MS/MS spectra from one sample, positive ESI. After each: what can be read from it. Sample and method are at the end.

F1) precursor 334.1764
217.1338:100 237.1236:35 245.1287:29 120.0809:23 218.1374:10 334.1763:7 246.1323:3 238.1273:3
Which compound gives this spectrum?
Tentatively Pro-Phe-Ala, CC(NC(=O)C(Cc1ccccc1)NC(=O)C1CCCN1)C(=O)O or a related isomer (C17H23N3O4, [M+H]+). Class: Polypeptides. Retention time: 2.0 min.
Peaks: 334.1763 C17H24N3O4+ precursor; 245.1287 C14H17N2O2+ (loss of C3H7NO2); 237.1236 C12H17N2O3+ (loss of C5H7NO); 217.1338 C13H17N2O+ (loss of C4H7NO3); 120.0809 C8H10N+
Structure candidates for C17H23N3O4 [M+H]+, most likely first: 0.39 Pro-Phe-Ala, CC(NC(=O)C(Cc1ccccc1)NC(=O)C1CCCN1)C(=O)O; 0.61 other

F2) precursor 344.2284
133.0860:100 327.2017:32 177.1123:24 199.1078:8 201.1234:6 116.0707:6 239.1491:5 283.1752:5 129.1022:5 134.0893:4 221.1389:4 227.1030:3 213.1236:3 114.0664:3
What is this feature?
[M+NH4]+ of C14H30O8, probably heptaethylene glycol, OCCOCCOCCOCCOCCOCCOCCO. Class: Organooxygen compounds. Retention time: 2.0 min.
Peaks: 327.2017 C14H31O8+ (loss of NH3); 283.1752 C12H27O7+ from *OCCOCCOCCOCCOCCOCCO; 239.1491 C10H23O6+ from *OCCOCCOCCOCCOCCO; 177.1123 C8H17O4+ from *CCOCCOCCOCCO; 133.0860 C6H13O3+ from *CCOCCOCCO
Structure candidates for C14H30O8 [M+NH4]+, most likely first: 0.79 heptaethylene glycol, OCCOCCOCCOCCOCCOCCOCCO; 0.21 other

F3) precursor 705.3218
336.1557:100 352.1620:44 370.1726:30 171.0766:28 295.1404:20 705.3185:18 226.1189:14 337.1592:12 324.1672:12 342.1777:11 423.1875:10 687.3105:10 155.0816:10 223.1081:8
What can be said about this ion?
Likely formula C31H44N8O11 ([M+H]+, ion C31H45N8O11+). Retention time: 2.0 min.
Peaks: 705.3185 C31H45N8O11+ precursor; 687.3105 C31H43N8O10+ (loss of H2O); 352.1620 C15H22N5O5+; 342.1777 C14H24N5O5+; 324.1672 C14H22N5O4+; 295.1404 C13H19N4O4+; 226.1189 C10H16N3O3+; 223.1081 C11H15N2O3+; 171.0766 C7H11N2O3+; 155.0816 C7H11N2O2+

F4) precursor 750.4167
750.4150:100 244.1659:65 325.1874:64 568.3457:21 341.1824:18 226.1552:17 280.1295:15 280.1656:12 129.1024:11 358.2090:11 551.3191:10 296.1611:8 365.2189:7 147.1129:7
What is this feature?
Best ion formula, uncertain: C34H56N9O10+. Retention time: 2.0 min.
Peaks: 750.4150 C34H56N9O10+ precursor; 568.3457 C26H46N7O7+ (loss of C8H10N2O3); 551.3191 C26H43N6O7+ (loss of C8H13N3O3); 280.1656 C14H22N3O3+; 280.1295 C13H18N3O4+; 244.1659 C11H22N3O3+; 226.1552 C11H20N3O2+; 147.1129 C6H15N2O2+; 129.1024 C6H13N2O+

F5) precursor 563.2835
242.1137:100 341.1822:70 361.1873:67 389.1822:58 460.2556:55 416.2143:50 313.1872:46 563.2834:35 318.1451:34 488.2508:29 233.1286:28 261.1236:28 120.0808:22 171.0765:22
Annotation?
Likely formula C26H38N6O8 ([M+H]+, ion C26H39N6O8+). Class: Carboxylic acids and derivatives. Retention time: 2.0 min.
Peaks: 563.2834 C26H39N6O8+ precursor; 488.2508 C24H34N5O6+ (loss of C2H5NO2); 460.2556 C23H34N5O5+ (loss of C3H5NO3); 416.2143 C17H30N5O7+ (loss of C9H9NO); 389.1822 C19H25N4O5+ (loss of C7H14N2O3); 341.1822 C15H25N4O5+; 318.1451 C16H20N3O4+; 261.1236 C14H17N2O3+; 242.1137 C10H16N3O4+; 233.1286 C13H17N2O2+; 171.0765 C7H11N2O3+; 120.0808 C8H10N+
Structure candidates for C26H38N6O8 [M+H]+, most likely first: 0.18 CC(NC(=O)CNC(=O)C1CC(O)CN1C(=O)C(N)Cc1ccccc1)C(=O)NC(C(=O)NCC(=O)O)C(C)C (in silico); 0.82 other

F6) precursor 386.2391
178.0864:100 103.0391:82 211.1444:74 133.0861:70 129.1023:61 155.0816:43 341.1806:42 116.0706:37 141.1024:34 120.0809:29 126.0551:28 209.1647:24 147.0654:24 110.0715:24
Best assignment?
Best ion formula, uncertain: C16H36NO9+. This scan alone may not settle the call. Retention time: 2.0 min.
Peaks: 341.1806 C14H29O9+ (loss of C2H7N); 178.0864 C10H12NO2+; 147.0654 C6H11O4+; 133.0861 C6H13O3+; 103.0391 C4H7O3+

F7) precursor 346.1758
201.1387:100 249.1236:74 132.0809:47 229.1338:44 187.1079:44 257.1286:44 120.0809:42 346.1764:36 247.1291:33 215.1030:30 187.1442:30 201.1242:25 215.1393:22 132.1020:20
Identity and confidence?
Best ion formula, uncertain: C18H24N3O4+. This ion alone may not settle the call. Retention time: 2.1 min.
Peaks: 346.1764 C18H24N3O4+ precursor; 257.1286 C15H17N2O2+ (loss of C3H7NO2); 249.1236 C13H17N2O3+ (loss of C5H7NO); 229.1338 C14H17N2O+ (loss of C4H7NO3); 215.1393 C10H19N2O3+ (loss of C8H5NO); 215.1030 C9H15N2O4+ (loss of C9H9N); 201.1387 C13H17N2+ (loss of C5H7NO4); 201.1242 C9H17N2O3+ (loss of C9H7NO); 187.1442 C9H19N2O2+ (loss of C9H5NO2); 187.1079 C8H15N2O3+ (loss of C10H9NO); 132.1020 C6H14NO2+; 132.0809 C9H10N+; 120.0809 C8H10N+

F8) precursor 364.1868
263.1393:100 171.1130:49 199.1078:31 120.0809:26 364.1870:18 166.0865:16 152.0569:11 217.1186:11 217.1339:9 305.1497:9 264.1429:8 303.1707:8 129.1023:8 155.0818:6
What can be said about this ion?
Likely Thr-Pro-Phe, CC(O)C(N)C(=O)N1CCCC1C(=O)NC(Cc1ccccc1)C(=O)O or a close isomer (C18H25N3O5, [M+H]+). Class: Polypeptides. Retention time: 2.1 min.
Peaks: 364.1870 C18H26N3O5+ precursor; 305.1497 C16H21N2O4+ (loss of C2H5NO); 303.1707 C17H23N2O3+ (loss of CH3NO2); 263.1393 C14H19N2O3+ (loss of C4H7NO2); 217.1339 C13H17N2O+ (loss of C5H9NO4); 217.1186 C9H17N2O4+ (loss of C9H9NO); 199.1078 C9H15N2O3+ (loss of C9H11NO2); 171.1130 C8H15N2O2+ (loss of C10H11NO3); 166.0865 C9H12NO2+ (loss of C9H14N2O3); 155.0818 C7H11N2O2+; 129.1023 C6H13N2O+; 120.0809 C8H10N+
Structure candidates for C18H25N3O5 [M+H]+, most likely first: 0.73 Thr-Pro-Phe, CC(O)C(N)C(=O)N1CCCC1C(=O)NC(Cc1ccccc1)C(=O)O; 0.27 other

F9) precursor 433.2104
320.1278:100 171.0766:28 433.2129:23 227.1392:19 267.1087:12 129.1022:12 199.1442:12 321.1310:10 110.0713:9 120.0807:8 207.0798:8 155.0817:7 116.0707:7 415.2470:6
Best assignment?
Likely formula C18H32N4O6S ([M+H]+, ion C18H33N4O6S+). Retention time: 2.1 min.
Peaks: 433.2129 C18H33N4O6S+ precursor; 320.1278 C12H22N3O5S+ (loss of C6H11NO); 267.1087 C11H15N4O4+ (loss of C7H18O2S); 227.1392 C11H19N2O3+; 199.1442 C10H19N2O2+; 171.0766 C7H11N2O3+; 155.0817 C7H11N2O2+; 129.1022 C6H13N2O+; 120.0807 C8H10N+; 116.0707 C5H10NO2+; 110.0713 C5H8N3+

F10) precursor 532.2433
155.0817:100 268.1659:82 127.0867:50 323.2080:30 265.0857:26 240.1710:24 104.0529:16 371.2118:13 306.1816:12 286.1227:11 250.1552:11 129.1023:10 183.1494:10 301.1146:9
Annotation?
Tentative formulas, best first: C22H38N5O8S+, score 0.16. Low-mass fragments fit 155.0817 C7H11N2O2+, 129.1023 C6H13N2O+, 127.0867 C6H11N2O+. Retention time: 2.1 min.

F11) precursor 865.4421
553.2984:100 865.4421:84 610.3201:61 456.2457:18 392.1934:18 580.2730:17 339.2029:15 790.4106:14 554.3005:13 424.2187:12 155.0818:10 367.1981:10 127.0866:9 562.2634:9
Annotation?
Best ion formula, uncertain: C38H61N10O13+. Retention time: 2.1 min.
Peaks: 865.4421 C38H61N10O13+ precursor; 790.4106 C36H56N9O11+ (loss of C2H5NO2); 155.0818 C7H11N2O2+; 127.0866 C6H11N2O+

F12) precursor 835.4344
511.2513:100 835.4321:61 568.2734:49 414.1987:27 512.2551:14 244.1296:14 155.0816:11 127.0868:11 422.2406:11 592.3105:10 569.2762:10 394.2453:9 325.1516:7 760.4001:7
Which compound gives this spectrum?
Best ion formula, uncertain: C37H59N10O12+. Retention time: 2.1 min.
Peaks: 835.4321 C37H59N10O12+ precursor; 760.4001 C35H54N9O10+ (loss of C2H5NO2); 568.2734 C24H38N7O9+; 244.1296 C10H18N3O4+; 155.0816 C7H11N2O2+; 127.0868 C6H11N2O+

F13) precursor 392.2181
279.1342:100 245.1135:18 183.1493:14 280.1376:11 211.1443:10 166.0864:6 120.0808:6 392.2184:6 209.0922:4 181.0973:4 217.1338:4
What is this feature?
Tentatively Ile-Pro-Tyr, CCC(C)C(N)C(=O)N1CCCC1C(=O)NC(Cc1ccc(O)cc1)C(=O)O or a related isomer (C20H29N3O5, [M+H]+). Class: Carboxylic acids and derivatives. Retention time: 2.1 min.
Peaks: 392.2184 C20H30N3O5+ precursor; 279.1342 C14H19N2O4+ (loss of C6H11NO); 245.1135 C10H17N2O5+ (loss of C10H13N); 211.1443 C11H19N2O2+ (loss of C9H11NO3); 209.0922 C10H13N2O3+ (loss of C10H17NO2); 183.1493 C10H19N2O+; 181.0973 C9H13N2O2+; 166.0864 C9H12NO2+; 120.0808 C8H10N+
Structure candidates for C20H29N3O5 [M+H]+, most likely first: 0.16 Ile-Pro-Tyr, CCC(C)C(N)C(=O)N1CCCC1C(=O)NC(Cc1ccc(O)cc1)C(=O)O; 0.11 Leu-Pro-Tyr, CC(C)CC(N)C(=O)N1CCCC1C(=O)NC(Cc1ccc(O)cc1)C(=O)O; 0.73 other

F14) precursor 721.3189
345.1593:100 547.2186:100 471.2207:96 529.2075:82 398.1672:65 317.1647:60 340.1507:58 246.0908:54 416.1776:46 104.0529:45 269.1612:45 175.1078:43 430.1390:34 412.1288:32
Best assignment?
No annotation. Retention time: 2.1 min.

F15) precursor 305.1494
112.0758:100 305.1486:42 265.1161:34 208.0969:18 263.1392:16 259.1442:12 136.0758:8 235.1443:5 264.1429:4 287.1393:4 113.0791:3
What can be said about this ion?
Likely formula C16H20N2O4 ([M+H]+, ion C16H21N2O4+). Retention time: 2.1 min.
Peaks: 305.1486 C16H21N2O4+ precursor; 263.1392 C14H19N2O3+ (loss of C2H2O); 259.1442 C15H19N2O2+ (loss of CH2O2); 235.1443 C13H19N2O2+ (loss of C3H2O2); 208.0969 C11H14NO3+ (loss of C5H7NO); 136.0758 C8H10NO+ (loss of C8H11NO3); 112.0758 C6H10NO+ (loss of C10H11NO3)
Structure candidates for C16H20N2O4 [M+H]+, most likely first: 0.22 CC(=O)N1CCCC1C(=O)NC(Cc1ccccc1)C(=O)O; 0.78 other

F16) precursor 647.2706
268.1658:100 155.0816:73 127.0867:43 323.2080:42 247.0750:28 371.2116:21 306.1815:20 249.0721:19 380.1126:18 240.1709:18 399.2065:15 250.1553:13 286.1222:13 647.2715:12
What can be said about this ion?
Tentative formulas, best first: C26H43N6O11S+, score 0.19. Low-mass fragments fit 155.0816 C7H11N2O2+, 127.0867 C6H11N2O+. Retention time: 2.1 min.

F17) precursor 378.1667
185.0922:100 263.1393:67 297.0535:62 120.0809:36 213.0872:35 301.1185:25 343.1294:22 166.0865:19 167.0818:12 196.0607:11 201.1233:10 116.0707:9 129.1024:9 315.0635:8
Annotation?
Tentatively Asp-Pro-Phe, NC(CC(=O)O)C(=O)N1CCCC1C(=O)NC(Cc1ccccc1)C(=O)O or a related isomer (C18H23N3O6, [M+H]+). Class: Polypeptides. Retention time: 2.2 min.
Peaks: 343.1294 C18H19N2O5+ (loss of H2O + NH3); 301.1185 C16H17N2O4+ (loss of C2H7NO2); 263.1393 C14H19N2O3+ (loss of C4H5NO3); 213.0872 C9H13N2O4+ (loss of C9H11NO2); 201.1233 C9H17N2O3+ (loss of C9H7NO3); 196.0607 C9H10NO4+ (loss of C9H14N2O2); 185.0922 C8H13N2O3+ (loss of C10H11NO3); 167.0818 C8H11N2O2+; 166.0865 C9H12NO2+; 129.1024 C6H13N2O+; 120.0809 C8H10N+; 116.0707 C5H10NO2+
Structure candidates for C18H23N3O6 [M+H]+, most likely first: 0.51 Asp-Pro-Phe, NC(CC(=O)O)C(=O)N1CCCC1C(=O)NC(Cc1ccccc1)C(=O)O; 0.49 other

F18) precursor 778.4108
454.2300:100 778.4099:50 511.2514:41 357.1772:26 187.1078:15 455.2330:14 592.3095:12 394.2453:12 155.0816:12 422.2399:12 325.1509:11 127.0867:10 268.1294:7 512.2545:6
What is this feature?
Likely formula C35H55N9O11 ([M+H]+, ion C35H56N9O11+). Retention time: 2.2 min.
Peaks: 778.4099 C35H56N9O11+ precursor; 592.3095 C27H42N7O8+ (loss of C8H14N2O3); 511.2514 C22H35N6O8+; 268.1294 C12H18N3O4+; 187.1078 C8H15N2O3+; 155.0816 C7H11N2O2+; 127.0867 C6H11N2O+
Structure candidates for C35H55N9O11 [M+H]+, most likely first: 0.11 CC(C)CC(NC(=O)C1CCCN1C(=O)CN)C(=O)NCC(=O)N1CCCC1C(=O)N1CC(O)CC1C(=O)NCC(=O)N1CCCC1C(=O)NC(C)C(=O)O (in silico); 0.89 other

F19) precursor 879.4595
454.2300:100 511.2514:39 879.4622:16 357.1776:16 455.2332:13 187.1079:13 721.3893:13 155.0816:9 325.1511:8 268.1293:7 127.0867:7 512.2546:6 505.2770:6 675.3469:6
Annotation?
Low-mass fragments fit 155.0816 C7H11N2O2+, 127.0867 C6H11N2O+. Retention time: 2.2 min.

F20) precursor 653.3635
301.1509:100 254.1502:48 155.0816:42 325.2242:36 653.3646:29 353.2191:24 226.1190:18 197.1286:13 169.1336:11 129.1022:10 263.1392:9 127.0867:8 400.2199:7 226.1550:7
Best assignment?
Low-mass fragments fit 169.1336 C9H17N2O+, 155.0816 C7H11N2O2+, 129.1022 C6H13N2O+, 127.0867 C6H11N2O+. Retention time: 2.2 min.

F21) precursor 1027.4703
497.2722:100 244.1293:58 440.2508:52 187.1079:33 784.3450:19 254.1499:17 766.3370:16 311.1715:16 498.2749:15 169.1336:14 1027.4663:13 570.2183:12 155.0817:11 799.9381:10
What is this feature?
Low-mass fragments fit 169.1336 C9H17N2O+, 155.0817 C7H11N2O2+. Retention time: 2.2 min.

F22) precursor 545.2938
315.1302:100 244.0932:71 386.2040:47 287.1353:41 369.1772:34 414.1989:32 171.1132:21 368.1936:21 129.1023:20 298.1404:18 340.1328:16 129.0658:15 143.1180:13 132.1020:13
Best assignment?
Best ion formula, uncertain: C23H41N6O9+. This ion alone may not settle the call. Retention time: 2.2 min.
Peaks: 414.1989 C17H28N5O7+ (loss of C6H13NO2); 386.2040 C16H28N5O6+ (loss of C7H13NO3); 369.1772 C16H25N4O6+ (loss of C7H16N2O3); 368.1936 C16H26N5O5+ (loss of C7H15NO4); 315.1302 C12H19N4O6+; 298.1404 C13H20N3O5+; 287.1353 C11H19N4O5+; 244.0932 C9H14N3O5+; 171.1132 C8H15N2O2+; 143.1180 C7H15N2O+; 132.1020 C6H14NO2+; 129.1023 C6H13N2O+; 129.0658 C5H9N2O2+

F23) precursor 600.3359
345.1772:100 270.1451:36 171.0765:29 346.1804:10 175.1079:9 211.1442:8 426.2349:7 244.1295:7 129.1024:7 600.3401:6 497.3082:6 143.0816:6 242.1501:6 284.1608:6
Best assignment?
Likely formula C26H45N7O9 ([M+H]+, ion C26H46N7O9+). This scan alone may not settle the call. Retention time: 2.3 min.
Peaks: 600.3401 C26H46N7O9+ precursor; 497.3082 C23H41N6O6+ (loss of C3H5NO3); 426.2349 C19H32N5O6+ (loss of C7H14N2O3); 345.1772 C14H25N4O6+; 284.1608 C13H22N3O4+; 270.1451 C12H20N3O4+; 244.1295 C10H18N3O4+; 242.1501 C11H20N3O3+; 211.1442 C11H19N2O2+; 175.1079 C7H15N2O3+; 171.0765 C7H11N2O3+; 143.0816 C6H11N2O2+; 129.1024 C6H13N2O+

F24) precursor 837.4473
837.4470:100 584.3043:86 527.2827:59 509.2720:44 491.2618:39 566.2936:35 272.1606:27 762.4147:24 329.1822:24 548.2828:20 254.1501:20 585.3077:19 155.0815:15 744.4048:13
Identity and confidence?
Losses from the precursor: C2H5NO2 to 762.4147. Low-mass fragments fit 155.0815 C7H11N2O2+. Retention time: 2.3 min.

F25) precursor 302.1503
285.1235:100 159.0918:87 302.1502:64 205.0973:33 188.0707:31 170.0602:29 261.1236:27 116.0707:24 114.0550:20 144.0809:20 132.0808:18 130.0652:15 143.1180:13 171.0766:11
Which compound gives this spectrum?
Tentatively trp-pro, NC(Cc1c[nH]c2ccccc12)C(=O)N1CCCC1C(=O)O or a related isomer (C16H19N3O3, [M+H]+). Class: Carboxylic acids and derivatives. Retention time: 2.3 min.
Peaks: 302.1502 C16H20N3O3+ precursor; 285.1235 C16H17N2O3+ (loss of NH3); 261.1236 C14H17N2O3+ (loss of C2H3N); 205.0973 C11H13N2O2+ (loss of C5H7NO); 188.0707 C11H10NO2+ (loss of C5H10N2O); 171.0766 C7H11N2O3+ (loss of C9H9N); 170.0602 C11H8NO+ (loss of C5H12N2O2); 159.0918 C10H11N2+ (loss of C6H9NO3); 144.0809 C10H10N+ (loss of C6H10N2O3); 143.1180 C7H15N2O+ (loss of C9H5NO2); 132.0808 C9H10N+ (loss of C7H10N2O3); 130.0652 C9H8N+ (loss of C7H12N2O3); 116.0707 C5H10NO2+ (loss of C11H10N2O); 114.0550 C5H8NO2+ (loss of C11H12N2O)
Structure candidates for C16H19N3O3 [M+H]+, most likely first: 0.69 trp-pro, NC(Cc1c[nH]c2ccccc12)C(=O)N1CCCC1C(=O)O; 0.31 other

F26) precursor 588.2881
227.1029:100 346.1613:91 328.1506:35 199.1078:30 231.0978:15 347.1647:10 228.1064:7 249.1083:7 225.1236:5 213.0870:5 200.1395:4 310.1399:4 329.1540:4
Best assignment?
Tentatively CC(C)CC(N)C(=O)N1CCCC1C(=O)NC(CCC(=O)O)C(=O)NC(C(=O)NC(CCC(=O)O)C(=O)O)C(C)O or a related isomer (C25H41N5O11, [M+H]+). Class: Polypeptides. Retention time: 2.3 min.
Peaks: 346.1613 C14H24N3O7+; 328.1506 C14H22N3O6+; 249.1083 C9H17N2O6+; 231.0978 C9H15N2O5+; 227.1029 C10H15N2O4+; 225.1236 C11H17N2O3+; 213.0870 C9H13N2O4+; 200.1395 C9H18N3O2+; 199.1078 C9H15N2O3+

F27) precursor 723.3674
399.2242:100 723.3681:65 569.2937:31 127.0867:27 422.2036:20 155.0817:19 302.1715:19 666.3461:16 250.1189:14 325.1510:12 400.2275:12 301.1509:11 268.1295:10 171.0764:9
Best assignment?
Tentative formulas, best first: C32H51N8O11+, score 0.11. Low-mass fragments fit 171.0764 C7H11N2O3+, 155.0817 C7H11N2O2+, 127.0867 C6H11N2O+. Retention time: 2.4 min.

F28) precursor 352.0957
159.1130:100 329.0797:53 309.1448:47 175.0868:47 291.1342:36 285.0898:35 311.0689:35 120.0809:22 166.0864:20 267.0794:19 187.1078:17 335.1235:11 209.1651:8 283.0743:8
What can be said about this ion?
Low-mass fragments fit 120.0809 C8H10N+. Often a marker: 120.0809 (phenylalanine immonium); isomers are possible. Retention time: 2.4 min.

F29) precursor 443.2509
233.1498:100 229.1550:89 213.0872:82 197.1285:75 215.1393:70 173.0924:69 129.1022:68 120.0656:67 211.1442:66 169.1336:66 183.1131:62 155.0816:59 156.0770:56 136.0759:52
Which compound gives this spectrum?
Likely formula C20H34N4O7 ([M+H]+, ion C20H35N4O7+). This scan alone may not settle the call. Retention time: 2.4 min.
Peaks: 233.1498 C10H21N2O4+; 229.1550 C11H21N2O3+; 215.1393 C10H19N2O3+; 213.0872 C9H13N2O4+; 211.1442 C11H19N2O2+; 197.1285 C10H17N2O2+; 183.1131 C9H15N2O2+; 173.0924 C7H13N2O3+; 169.1336 C9H17N2O+; 156.0770 C6H10N3O2+; 155.0816 C7H11N2O2+; 136.0759 C8H10NO+; 129.1022 C6H13N2O+; 120.0656 C4H10NO3+

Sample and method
Organism or sample type: Albidiferax sp. OV413
MS platform: Q Exactive
This injection: strain: Albidiferax sp. OV413; extract: methanol-water (1:1); material: culture supernatant; method: C18 reverse phase, positive mode, Q Exactive; medium: R2A
Project: Populus trees 153 microbial isolates
